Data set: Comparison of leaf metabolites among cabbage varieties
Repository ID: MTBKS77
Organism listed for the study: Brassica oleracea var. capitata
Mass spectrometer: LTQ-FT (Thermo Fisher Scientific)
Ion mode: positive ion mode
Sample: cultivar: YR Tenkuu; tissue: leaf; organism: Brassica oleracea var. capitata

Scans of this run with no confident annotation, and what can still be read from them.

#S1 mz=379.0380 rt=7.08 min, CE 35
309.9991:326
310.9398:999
Reads as inorganic or metal-containing ion. This scan alone may not settle the call. Confidence 0.78.

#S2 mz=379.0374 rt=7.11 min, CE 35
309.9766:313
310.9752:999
Reads as inorganic or metal-containing ion. This scan alone may not settle the call. Confidence 0.78.

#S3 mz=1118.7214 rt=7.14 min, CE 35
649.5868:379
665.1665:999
Tentative composition C60H96N9O11+. Another ion of the same compound would help confirm this. Much of the strong signal is not assigned to this ion.

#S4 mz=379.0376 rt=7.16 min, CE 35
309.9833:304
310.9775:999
Reads as inorganic or metal-containing ion. This scan alone may not settle the call. Confidence 0.78.

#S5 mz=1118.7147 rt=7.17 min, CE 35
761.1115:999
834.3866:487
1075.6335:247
Tentative composition C60H96N9O11+. Another ion of the same compound would help confirm this. Much of the strong signal is not assigned to this ion.

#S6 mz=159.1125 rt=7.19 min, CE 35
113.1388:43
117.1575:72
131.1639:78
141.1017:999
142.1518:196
Ion C7H15N2O2+, likely [M+H]+ of C7H14N2O2; structure open. This scan alone may not settle the call. Confidence 0.87.
Annotated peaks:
141.1017 C7H13N2O+

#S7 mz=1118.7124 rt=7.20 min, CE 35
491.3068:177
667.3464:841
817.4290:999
Tentative composition C60H96N9O11+. Another ion of the same compound would help confirm this. Confidence 0.71.

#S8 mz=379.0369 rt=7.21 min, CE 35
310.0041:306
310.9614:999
Reads as inorganic or metal-containing ion. This scan alone may not settle the call. Confidence 0.78.

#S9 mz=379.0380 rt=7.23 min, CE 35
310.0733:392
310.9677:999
Reads as inorganic or metal-containing ion. This scan alone may not settle the call. Confidence 0.78.

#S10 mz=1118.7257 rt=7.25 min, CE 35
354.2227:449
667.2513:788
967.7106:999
Tentative composition C60H96N9O11+. Another ion of the same compound would help confirm this. Confidence 0.76.
Annotated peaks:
667.2513 C30H35N8O10+

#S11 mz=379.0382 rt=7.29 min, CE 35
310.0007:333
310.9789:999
Reads as inorganic or metal-containing ion. This scan alone may not settle the call. Confidence 0.78.

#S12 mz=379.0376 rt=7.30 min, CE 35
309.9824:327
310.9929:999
Reads as inorganic or metal-containing ion. This scan alone may not settle the call. Confidence 0.78.

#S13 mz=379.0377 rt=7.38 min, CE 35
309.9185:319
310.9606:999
Reads as inorganic or metal-containing ion. This scan alone may not settle the call. Confidence 0.78.

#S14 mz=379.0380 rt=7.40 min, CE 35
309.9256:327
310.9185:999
Reads as inorganic or metal-containing ion. This scan alone may not settle the call. Confidence 0.78.

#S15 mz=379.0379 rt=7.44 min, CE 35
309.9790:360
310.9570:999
Reads as inorganic or metal-containing ion. This scan alone may not settle the call. Confidence 0.78.

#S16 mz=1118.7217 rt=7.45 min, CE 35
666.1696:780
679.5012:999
[M+NH4]+ of C60H92N8O11; a weak lead is Aureobasidin A, CCC(C)C1NC(=O)C2CCCN2C(=O)C(Cc2ccccc2)N(C)C(=O)C(Cc2ccccc2)NC(=O)C(C(C)C)N(C)C(=O)C(C(C)CC)OC(=O)C(C(C)(C)O)N(C)C(=O)C(CC(C)C)NC(=O)C(C(C)C)N(C)C1=O or something close to it. Another ion of the same compound would help confirm this. Confidence 0.53.

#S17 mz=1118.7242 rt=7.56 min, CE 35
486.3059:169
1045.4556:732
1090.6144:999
Tentative composition C60H96N9O11+. Another ion of the same compound would help confirm this. Much of the strong signal is not assigned to this ion.

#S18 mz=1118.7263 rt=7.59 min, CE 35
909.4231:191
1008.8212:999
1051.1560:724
Tentative composition C60H96N9O11+. Another ion of the same compound would help confirm this. Much of the strong signal is not assigned to this ion.

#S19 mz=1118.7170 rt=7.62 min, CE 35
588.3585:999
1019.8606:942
Tentative composition C60H96N9O11+. Another ion of the same compound would help confirm this. Much of the strong signal is not assigned to this ion.

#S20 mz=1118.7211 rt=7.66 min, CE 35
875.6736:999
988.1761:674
[M+NH4]+ of C60H92N8O11; a weak lead is Aureobasidin A, CCC(C)C1NC(=O)C2CCCN2C(=O)C(Cc2ccccc2)N(C)C(=O)C(Cc2ccccc2)NC(=O)C(C(C)C)N(C)C(=O)C(C(C)CC)OC(=O)C(C(C)(C)O)N(C)C(=O)C(CC(C)C)NC(=O)C(C(C)C)N(C)C1=O or something close to it. Another ion of the same compound would help confirm this. Confidence 0.51.

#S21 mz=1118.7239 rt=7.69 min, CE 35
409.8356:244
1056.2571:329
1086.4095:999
Tentative composition C60H96N9O11+. Another ion of the same compound would help confirm this. Much of the strong signal is not assigned to this ion.

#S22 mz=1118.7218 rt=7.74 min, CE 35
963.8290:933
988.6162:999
Tentative composition C60H96N9O11+. Another ion of the same compound would help confirm this. Confidence 0.79.

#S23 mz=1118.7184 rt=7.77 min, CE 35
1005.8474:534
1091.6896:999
[M+NH4]+ of C60H92N8O11; a weak lead is Aureobasidin A, CCC(C)C1NC(=O)C2CCCN2C(=O)C(Cc2ccccc2)N(C)C(=O)C(Cc2ccccc2)NC(=O)C(C(C)C)N(C)C(=O)C(C(C)CC)OC(=O)C(C(C)(C)O)N(C)C(=O)C(CC(C)C)NC(=O)C(C(C)C)N(C)C1=O or something close to it. Another ion of the same compound would help confirm this. Confidence 0.50.

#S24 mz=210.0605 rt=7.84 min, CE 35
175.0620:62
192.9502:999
Reads as inorganic or metal-containing ion. This scan alone may not settle the call. Confidence 0.78.

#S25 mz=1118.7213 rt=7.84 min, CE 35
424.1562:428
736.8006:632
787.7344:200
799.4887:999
[M+NH4]+ of C60H92N8O11; a weak lead is Aureobasidin A, CCC(C)C1NC(=O)C2CCCN2C(=O)C(Cc2ccccc2)N(C)C(=O)C(Cc2ccccc2)NC(=O)C(C(C)C)N(C)C(=O)C(C(C)CC)OC(=O)C(C(C)(C)O)N(C)C(=O)C(CC(C)C)NC(=O)C(C(C)C)N(C)C1=O or something close to it. Another ion of the same compound would help confirm this. Confidence 0.52.

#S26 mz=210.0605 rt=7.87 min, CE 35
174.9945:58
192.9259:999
Reads as inorganic or metal-containing ion. This scan alone may not settle the call. Confidence 0.78.

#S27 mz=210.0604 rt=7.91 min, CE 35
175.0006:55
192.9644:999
Reads as inorganic or metal-containing ion. This scan alone may not settle the call. Confidence 0.78.

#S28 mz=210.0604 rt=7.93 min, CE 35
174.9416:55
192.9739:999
Reads as inorganic or metal-containing ion. This scan alone may not settle the call. Confidence 0.78.

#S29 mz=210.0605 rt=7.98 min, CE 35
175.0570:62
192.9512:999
Reads as inorganic or metal-containing ion. This scan alone may not settle the call. Confidence 0.78.

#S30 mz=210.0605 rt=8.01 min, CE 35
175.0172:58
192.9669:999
Reads as inorganic or metal-containing ion. This scan alone may not settle the call. Confidence 0.78.

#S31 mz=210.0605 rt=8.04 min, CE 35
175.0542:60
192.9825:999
Reads as inorganic or metal-containing ion. This scan alone may not settle the call. Confidence 0.78.

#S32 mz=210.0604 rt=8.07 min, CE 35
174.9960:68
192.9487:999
Reads as inorganic or metal-containing ion. This scan alone may not settle the call. Confidence 0.78.

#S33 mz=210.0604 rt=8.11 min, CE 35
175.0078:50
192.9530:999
Reads as inorganic or metal-containing ion. This scan alone may not settle the call. Confidence 0.78.

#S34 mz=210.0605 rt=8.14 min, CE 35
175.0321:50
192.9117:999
Reads as inorganic or metal-containing ion. This scan alone may not settle the call. Confidence 0.78.
